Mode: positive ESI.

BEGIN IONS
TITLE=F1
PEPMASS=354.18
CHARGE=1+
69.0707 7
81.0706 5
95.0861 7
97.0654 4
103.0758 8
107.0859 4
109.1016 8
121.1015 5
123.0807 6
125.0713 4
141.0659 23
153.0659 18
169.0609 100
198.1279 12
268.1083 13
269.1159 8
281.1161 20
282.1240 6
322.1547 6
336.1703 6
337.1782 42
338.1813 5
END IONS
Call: Low-mass fragments fit 169.0609 C7H9N2O3+, 153.0659 C7H9N2O2+, 141.0659 C6H9N2O2+. No formula scored well. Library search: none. Retention 2714 s.

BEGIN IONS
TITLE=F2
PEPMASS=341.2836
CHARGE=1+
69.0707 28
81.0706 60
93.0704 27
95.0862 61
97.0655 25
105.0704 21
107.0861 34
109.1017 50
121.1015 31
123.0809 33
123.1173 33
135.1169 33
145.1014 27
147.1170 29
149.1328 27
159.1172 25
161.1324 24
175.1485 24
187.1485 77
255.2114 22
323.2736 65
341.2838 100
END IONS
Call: Low-mass fragments fit 109.1017 C8H13+, 107.0861 C8H11+, 95.0862 C7H11+. No formula scored well. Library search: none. Retention 2652 s.

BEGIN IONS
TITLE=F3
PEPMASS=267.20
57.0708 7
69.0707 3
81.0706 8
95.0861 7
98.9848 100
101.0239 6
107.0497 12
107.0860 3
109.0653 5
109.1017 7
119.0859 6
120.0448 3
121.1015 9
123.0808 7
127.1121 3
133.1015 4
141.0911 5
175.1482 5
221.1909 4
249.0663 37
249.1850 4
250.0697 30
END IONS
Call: No formula scored well. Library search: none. Retention 2632 s.

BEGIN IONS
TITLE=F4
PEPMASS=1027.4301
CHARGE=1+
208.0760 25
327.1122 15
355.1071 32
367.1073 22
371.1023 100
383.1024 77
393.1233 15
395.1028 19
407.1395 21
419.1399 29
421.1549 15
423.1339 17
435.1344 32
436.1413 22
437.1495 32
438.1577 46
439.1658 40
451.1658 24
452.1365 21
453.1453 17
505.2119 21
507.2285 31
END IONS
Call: No formula scored well. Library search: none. Retention 2656 s.

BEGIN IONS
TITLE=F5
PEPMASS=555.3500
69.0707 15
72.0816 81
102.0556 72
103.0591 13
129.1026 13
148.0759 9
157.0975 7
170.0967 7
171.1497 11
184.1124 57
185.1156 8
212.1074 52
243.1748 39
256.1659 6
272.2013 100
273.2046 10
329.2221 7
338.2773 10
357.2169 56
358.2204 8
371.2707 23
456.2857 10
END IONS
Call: Low-mass fragments fit 171.1497 C9H19N2O+, 129.1026 C6H13N2O+, 102.0556 C4H8NO2+. No formula scored well. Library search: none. Retention 2666 s.

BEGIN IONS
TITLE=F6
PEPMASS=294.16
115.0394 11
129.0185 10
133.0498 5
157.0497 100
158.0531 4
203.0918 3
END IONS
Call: Low-mass fragments fit 115.0394 C5H7O3+. No formula scored well. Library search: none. Retention 2681 s.

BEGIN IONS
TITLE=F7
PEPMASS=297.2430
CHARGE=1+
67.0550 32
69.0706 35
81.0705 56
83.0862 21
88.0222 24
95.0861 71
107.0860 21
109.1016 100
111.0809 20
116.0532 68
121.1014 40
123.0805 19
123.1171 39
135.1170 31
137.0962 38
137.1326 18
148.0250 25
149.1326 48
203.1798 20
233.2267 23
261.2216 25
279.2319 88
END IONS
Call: Low-mass fragments fit 149.1326 C11H17+, 109.1016 C8H13+, 95.0861 C7H11+. No formula scored well. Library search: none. Retention 2654 s.

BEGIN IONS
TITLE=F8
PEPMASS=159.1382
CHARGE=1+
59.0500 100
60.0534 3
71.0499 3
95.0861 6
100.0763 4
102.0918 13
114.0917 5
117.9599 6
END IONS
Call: Low-mass fragments fit 114.0917 C6H12NO+, 102.0918 C5H12NO+. No formula scored well. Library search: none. Retention 2657 s.

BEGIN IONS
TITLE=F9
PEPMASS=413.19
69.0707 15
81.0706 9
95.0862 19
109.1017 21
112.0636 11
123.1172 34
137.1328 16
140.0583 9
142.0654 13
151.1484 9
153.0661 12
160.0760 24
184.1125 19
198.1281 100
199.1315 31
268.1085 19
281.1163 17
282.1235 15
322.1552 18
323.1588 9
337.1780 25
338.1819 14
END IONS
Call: Low-mass fragments fit 123.1172 C9H15+, 109.1017 C8H13+, 95.0862 C7H11+. No formula scored well. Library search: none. Retention 2697 s.

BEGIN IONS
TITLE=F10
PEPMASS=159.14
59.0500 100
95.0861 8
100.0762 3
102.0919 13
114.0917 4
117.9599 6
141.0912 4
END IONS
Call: No formula scored well. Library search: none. Retention 2709 s.

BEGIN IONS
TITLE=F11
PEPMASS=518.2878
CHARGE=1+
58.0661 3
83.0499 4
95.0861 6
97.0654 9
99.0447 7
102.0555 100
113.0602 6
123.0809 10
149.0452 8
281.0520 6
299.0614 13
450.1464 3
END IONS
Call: Low-mass fragments fit 123.0809 C8H11O+, 102.0555 C4H8NO2+, 97.0654 C6H9O+. No formula scored well. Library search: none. Retention 2663 s.

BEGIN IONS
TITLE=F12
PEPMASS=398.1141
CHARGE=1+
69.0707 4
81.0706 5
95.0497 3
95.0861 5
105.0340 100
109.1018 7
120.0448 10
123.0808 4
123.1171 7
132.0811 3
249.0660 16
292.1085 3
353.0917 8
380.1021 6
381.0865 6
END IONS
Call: Low-mass fragments fit 123.1171 C9H15+, 109.1018 C8H13+, 95.0861 C7H11+. No formula scored well. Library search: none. Retention 2637 s.

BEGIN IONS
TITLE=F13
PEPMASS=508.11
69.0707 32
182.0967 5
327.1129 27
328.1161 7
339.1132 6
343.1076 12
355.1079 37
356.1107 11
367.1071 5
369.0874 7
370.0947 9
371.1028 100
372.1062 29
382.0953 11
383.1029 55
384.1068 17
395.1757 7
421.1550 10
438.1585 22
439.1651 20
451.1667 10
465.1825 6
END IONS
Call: No formula scored well. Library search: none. Retention 2677 s.

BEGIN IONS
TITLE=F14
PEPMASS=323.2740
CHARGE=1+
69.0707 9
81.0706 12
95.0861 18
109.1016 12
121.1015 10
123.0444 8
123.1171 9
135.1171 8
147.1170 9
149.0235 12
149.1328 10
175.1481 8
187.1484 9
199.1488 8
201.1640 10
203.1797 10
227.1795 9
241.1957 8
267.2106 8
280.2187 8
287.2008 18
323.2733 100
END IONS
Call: Low-mass fragments fit 149.1328 C11H17+, 109.1016 C8H13+, 95.0861 C7H11+. No formula scored well. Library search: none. Retention 2655 s.

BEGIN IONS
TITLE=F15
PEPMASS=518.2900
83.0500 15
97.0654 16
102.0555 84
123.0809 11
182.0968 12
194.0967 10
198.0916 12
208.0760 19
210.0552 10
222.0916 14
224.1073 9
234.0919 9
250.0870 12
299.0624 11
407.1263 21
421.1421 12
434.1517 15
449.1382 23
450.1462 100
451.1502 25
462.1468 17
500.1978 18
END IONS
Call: Low-mass fragments fit 123.0809 C8H11O+, 102.0555 C4H8NO2+, 97.0654 C6H9O+. No formula scored well. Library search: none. Retention 2642 s.

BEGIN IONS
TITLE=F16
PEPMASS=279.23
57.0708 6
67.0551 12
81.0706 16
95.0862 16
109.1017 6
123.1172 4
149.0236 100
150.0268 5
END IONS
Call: No formula scored well. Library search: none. Retention 2649 s.

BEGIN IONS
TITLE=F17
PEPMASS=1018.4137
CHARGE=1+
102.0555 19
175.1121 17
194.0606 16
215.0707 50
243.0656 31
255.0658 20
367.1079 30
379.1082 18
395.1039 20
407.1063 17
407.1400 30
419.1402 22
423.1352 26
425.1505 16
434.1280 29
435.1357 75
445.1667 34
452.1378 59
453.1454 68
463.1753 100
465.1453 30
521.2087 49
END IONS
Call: Low-mass fragments fit 102.0555 C4H8NO2+. No formula scored well. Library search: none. Retention 2648 s.

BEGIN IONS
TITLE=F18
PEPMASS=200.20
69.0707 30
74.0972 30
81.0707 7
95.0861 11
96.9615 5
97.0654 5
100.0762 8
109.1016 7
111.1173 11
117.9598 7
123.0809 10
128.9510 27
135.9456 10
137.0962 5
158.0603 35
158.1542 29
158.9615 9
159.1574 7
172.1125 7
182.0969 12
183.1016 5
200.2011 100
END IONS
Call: Low-mass fragments fit 158.1542 C9H20NO+, 111.1173 C8H15+, 100.0762 C5H10NO+. No formula scored well. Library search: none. Retention 2672 s.

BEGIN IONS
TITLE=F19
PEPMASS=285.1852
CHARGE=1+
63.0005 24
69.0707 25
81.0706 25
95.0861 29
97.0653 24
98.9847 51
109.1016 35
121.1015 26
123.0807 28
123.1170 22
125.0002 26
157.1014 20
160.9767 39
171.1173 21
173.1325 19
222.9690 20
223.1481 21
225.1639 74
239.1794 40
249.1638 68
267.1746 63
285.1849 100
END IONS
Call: Low-mass fragments fit 123.0807 C8H11O+, 109.1016 C8H13+, 95.0861 C7H11+. No formula scored well. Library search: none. Retention 2654 s.

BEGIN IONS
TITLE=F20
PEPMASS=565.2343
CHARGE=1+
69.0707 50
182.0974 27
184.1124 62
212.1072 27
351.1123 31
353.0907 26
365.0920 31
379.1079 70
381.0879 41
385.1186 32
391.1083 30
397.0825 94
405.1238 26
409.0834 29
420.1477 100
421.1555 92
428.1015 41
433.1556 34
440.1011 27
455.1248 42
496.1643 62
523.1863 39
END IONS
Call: No formula scored well. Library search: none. Retention 2699 s.

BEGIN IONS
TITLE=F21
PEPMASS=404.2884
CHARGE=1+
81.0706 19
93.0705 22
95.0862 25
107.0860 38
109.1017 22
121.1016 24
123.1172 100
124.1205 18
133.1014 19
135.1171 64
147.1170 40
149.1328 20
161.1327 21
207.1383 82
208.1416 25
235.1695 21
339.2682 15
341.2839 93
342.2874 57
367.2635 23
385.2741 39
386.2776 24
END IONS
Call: Low-mass fragments fit 147.1170 C11H15+, 135.1171 C10H15+, 123.1172 C9H15+. No formula scored well. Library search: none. Retention 2707 s.

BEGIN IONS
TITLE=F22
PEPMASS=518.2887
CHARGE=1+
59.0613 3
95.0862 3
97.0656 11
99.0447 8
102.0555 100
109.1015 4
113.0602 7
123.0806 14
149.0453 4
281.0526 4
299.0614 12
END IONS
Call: Low-mass fragments fit 123.0806 C8H11O+, 102.0555 C4H8NO2+, 99.0447 C5H7O2+. No formula scored well. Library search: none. Retention 2705 s.

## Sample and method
Sample origin: Aspergillus terreus
Instrument: Q Exactive
Title: FAC-MS A terreus
MassIVE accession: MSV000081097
